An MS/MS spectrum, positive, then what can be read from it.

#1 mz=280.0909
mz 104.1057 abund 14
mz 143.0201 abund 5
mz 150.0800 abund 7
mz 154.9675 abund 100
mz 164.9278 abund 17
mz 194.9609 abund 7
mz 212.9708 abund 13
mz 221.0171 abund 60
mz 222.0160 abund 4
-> Ion formula C8H20NNaO6P+; adduct and structure open. A better scan would help confirm this. Much of the strong signal is not assigned to this ion. Elutes at 0.3 min.

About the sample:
Organism or sample type: Homo sapiens
Instrument: maXis
Material: plasma
Data set: S aureus infection biomarkers
